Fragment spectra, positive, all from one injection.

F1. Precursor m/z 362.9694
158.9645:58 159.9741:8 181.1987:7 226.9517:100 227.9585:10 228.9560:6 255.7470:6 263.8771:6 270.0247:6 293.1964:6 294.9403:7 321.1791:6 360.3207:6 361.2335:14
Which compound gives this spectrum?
Likely inorganic or metal-containing ion. Confidence 0.80. RT 11.0 min.

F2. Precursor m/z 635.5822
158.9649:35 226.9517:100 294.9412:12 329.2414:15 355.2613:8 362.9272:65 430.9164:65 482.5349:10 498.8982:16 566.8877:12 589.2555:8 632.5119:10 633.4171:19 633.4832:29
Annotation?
Likely inorganic or metal-containing ion. Confidence 0.80. RT 12.3 min.

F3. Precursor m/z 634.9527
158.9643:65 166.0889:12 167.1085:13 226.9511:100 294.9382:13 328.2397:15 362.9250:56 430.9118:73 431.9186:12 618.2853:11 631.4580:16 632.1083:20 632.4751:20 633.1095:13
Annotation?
Likely inorganic or metal-containing ion. This scan alone may not settle the call. Confidence 0.72. RT 11.2 min.

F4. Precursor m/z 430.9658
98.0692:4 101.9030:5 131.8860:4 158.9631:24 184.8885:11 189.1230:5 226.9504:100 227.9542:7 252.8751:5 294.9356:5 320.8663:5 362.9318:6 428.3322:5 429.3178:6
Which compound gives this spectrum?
Likely inorganic or metal-containing ion. This scan alone may not settle the call. Confidence 0.69. RT 11.3 min.

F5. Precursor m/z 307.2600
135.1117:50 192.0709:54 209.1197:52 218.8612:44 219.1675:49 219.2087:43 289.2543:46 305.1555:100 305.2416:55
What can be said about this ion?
Ion formula probably C18H36NaO2+. Another ion of the same compound would help confirm this. RT 10.0 min.

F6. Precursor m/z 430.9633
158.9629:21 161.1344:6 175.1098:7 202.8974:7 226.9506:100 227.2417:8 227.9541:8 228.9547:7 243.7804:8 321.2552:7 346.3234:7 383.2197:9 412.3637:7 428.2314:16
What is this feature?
Likely inorganic or metal-containing ion. This scan alone may not settle the call. Confidence 0.68. RT 10.7 min.

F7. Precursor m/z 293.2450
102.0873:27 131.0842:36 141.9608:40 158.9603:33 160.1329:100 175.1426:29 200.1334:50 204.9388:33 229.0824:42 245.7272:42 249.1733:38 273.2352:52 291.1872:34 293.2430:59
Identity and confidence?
[M+H]+ of C14H32N2O4; a weak lead is Edetol, CC(O)CN(CCN(CC(C)O)CC(C)O)CC(C)O or something close to it. RT 6.9 min.

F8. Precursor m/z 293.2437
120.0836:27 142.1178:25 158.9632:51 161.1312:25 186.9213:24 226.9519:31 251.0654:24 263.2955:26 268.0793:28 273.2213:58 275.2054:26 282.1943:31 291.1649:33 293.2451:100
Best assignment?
Ion formula probably C14H33N2O4+. RT 7.4 min.

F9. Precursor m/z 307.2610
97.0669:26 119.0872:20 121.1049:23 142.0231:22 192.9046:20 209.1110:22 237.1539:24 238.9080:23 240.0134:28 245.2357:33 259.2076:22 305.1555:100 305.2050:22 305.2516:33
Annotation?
Ion formula probably C20H35O2+. This scan alone may not settle the call. RT 9.4 min.

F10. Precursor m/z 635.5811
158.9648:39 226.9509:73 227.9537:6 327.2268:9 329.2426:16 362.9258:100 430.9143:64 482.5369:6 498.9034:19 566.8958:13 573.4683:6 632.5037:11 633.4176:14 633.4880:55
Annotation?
Likely inorganic or metal-containing ion. Confidence 0.80. RT 12.3 min.

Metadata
Sample origin: Cyanobacteria
Acquired on: maXis
Preparation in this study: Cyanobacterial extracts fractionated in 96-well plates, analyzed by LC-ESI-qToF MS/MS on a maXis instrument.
Method: LC-ESI-qToF MS/MS, maXis
Title: Cyanobacteria
